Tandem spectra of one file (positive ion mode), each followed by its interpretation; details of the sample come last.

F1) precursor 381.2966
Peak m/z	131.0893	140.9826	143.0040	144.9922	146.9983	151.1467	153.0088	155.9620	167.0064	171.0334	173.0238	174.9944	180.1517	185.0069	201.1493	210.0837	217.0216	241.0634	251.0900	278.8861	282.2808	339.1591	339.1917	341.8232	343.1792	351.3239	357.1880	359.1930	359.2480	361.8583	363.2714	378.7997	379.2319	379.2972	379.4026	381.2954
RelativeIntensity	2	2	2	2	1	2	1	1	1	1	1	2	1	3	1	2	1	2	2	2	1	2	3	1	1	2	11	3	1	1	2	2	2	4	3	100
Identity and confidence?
Ion formula probably C21H42NaO4+. This scan alone may not settle the call. RT 633 s.

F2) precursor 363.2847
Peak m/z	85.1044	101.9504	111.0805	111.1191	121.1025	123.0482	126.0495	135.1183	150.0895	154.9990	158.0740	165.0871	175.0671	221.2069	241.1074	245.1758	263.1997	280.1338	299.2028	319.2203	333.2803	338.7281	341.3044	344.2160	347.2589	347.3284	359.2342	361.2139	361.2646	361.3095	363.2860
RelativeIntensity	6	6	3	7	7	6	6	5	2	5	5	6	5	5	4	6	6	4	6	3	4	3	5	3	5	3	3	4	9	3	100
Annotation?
Ion formula probably C21H40NaO3+. This ion alone may not settle the call. RT 632 s.

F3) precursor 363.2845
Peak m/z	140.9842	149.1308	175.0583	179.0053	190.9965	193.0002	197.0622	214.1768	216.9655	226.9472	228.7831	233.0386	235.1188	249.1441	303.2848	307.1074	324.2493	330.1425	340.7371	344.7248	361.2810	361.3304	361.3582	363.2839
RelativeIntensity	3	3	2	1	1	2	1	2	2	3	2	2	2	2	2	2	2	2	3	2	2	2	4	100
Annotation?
The ion is C21H40NaO3+. This ion alone may not settle the call. RT 630 s.

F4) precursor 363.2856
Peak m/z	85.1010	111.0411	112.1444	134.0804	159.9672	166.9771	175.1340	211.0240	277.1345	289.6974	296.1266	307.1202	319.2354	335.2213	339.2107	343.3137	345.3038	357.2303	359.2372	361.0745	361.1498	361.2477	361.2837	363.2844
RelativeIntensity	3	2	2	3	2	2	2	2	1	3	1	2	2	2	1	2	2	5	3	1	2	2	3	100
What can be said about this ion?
The ion is C21H40NaO3+. This ion alone may not settle the call. RT 637 s.

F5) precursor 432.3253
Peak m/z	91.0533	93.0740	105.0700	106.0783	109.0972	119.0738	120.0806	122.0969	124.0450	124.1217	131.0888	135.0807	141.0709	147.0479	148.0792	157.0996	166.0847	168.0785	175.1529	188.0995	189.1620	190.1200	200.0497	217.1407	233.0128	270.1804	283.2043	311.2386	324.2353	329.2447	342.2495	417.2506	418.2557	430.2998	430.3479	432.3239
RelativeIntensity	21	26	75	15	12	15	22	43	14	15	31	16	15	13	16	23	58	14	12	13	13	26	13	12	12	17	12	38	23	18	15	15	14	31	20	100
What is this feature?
Small ions: 122.0969 C8H12N+, 120.0806 C8H10N+, 105.0700 C8H9+. Possible markers: 120.0806 (phenylalanine immonium). RT 637 s.

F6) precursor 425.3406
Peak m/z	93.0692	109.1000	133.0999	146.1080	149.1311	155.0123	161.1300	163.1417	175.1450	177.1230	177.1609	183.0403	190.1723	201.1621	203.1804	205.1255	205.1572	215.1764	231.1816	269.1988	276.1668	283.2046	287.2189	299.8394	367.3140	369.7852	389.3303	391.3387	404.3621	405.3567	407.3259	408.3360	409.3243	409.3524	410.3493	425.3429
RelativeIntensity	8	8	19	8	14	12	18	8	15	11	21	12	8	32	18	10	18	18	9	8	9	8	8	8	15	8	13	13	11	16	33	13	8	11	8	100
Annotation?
Ion formula probably C29H45O2+. RT 632 s.

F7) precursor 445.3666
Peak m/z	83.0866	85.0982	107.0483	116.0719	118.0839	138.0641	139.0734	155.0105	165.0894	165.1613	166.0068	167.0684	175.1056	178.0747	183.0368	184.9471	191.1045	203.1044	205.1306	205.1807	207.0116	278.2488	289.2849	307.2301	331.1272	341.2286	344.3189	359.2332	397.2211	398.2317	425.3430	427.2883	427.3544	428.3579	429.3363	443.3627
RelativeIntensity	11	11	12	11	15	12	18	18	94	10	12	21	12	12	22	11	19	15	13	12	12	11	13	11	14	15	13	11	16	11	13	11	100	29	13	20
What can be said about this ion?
Ion formula probably C29H49O3+. RT 631 s.

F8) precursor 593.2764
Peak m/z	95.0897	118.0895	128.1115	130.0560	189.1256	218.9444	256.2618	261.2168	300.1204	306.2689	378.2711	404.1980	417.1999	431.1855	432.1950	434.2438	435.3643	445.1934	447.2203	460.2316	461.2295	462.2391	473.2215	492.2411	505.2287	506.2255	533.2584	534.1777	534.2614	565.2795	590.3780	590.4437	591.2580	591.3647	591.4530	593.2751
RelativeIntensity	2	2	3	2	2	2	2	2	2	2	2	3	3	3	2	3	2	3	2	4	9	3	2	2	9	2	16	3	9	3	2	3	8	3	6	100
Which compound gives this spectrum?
Ion formula probably C35H37N4O5+. This scan alone may not settle the call. RT 631 s.

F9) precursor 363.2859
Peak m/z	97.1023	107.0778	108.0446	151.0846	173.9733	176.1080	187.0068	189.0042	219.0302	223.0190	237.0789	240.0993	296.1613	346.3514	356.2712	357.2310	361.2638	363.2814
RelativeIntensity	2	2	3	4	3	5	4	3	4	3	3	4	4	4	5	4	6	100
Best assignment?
Ion formula probably C21H40NaO3+. This ion alone may not settle the call. RT 631 s.

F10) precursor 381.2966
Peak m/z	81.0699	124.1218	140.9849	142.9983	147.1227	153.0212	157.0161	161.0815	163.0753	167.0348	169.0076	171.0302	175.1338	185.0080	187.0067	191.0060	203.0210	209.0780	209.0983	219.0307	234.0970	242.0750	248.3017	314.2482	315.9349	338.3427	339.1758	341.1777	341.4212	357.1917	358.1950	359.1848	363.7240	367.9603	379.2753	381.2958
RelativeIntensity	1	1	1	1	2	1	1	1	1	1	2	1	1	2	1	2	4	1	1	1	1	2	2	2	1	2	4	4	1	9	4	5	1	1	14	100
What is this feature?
Ion formula probably C21H42NaO4+. This scan alone may not settle the call. RT 635 s.

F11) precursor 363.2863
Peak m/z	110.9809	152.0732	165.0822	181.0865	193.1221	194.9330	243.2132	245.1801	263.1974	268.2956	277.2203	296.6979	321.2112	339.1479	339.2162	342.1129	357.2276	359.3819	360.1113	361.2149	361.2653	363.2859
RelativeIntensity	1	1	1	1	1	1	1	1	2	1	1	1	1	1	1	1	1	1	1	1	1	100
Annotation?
Ion formula probably C21H40NaO3+. This ion alone may not settle the call. RT 634 s.

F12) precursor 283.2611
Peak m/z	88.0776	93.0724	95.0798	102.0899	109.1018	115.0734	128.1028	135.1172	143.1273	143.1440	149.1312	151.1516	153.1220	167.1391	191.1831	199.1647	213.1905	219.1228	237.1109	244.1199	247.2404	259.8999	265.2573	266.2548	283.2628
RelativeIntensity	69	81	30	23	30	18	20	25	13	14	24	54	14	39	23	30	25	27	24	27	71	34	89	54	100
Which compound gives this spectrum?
Ion formula probably C18H35O2+. This scan alone may not settle the call. Much of the strong signal is not assigned to this ion. RT 637 s.

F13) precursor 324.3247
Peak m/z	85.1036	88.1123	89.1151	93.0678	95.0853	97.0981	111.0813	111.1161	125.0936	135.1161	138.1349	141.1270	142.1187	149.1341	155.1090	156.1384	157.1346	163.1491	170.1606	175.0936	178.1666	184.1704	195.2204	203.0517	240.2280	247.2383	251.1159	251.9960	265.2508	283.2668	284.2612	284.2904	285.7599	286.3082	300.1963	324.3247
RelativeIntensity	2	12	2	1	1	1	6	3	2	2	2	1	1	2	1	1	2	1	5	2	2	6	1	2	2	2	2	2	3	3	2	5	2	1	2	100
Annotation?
Ion formula probably C21H42NO+. This scan alone may not settle the call. RT 636 s.

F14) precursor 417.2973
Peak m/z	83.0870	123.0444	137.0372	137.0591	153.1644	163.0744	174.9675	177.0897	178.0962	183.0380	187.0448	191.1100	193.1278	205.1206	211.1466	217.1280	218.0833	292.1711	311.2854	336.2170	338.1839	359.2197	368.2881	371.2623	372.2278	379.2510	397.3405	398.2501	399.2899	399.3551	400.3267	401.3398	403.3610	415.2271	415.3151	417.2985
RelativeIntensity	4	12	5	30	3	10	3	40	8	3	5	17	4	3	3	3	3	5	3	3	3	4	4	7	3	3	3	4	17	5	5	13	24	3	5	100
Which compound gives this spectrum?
Ion formula probably C26H41O4+. (p = 0.63). RT 631 s.
Annotated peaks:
- 123.0444 = C7H7O2+
- 137.0591 = C8H9O2+
- 153.1644 = C11H21+
- 163.0744 = C10H11O2+
- 177.0897 = C11H13O2+
- 205.1206 = C13H17O2+
- 211.1466 = C16H19+
- 359.2197 = C22H31O4+ (loss of C4H10)
- 399.2899 = C26H39O3+ (loss of H2O)
- 417.2985 = precursor

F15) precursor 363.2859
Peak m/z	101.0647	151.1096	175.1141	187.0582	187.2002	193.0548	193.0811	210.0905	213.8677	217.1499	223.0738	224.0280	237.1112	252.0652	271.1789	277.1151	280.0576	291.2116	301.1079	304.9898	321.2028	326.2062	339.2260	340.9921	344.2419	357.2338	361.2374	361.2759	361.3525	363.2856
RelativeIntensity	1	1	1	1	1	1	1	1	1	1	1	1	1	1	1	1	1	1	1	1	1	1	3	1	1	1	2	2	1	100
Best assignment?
Ion formula probably C21H40NaO3+. This ion alone may not settle the call. RT 636 s.

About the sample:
Organism or sample type: Mus musculus
MS platform: maXis
Sample: time: 2 months; extract: ethanol-water (9:1); material: feces; method: reverse phase C18, ESI positive, maXis Impact HD; strain: C57Bl/6; treatment: normal chow diet; antibiotics: none
Title: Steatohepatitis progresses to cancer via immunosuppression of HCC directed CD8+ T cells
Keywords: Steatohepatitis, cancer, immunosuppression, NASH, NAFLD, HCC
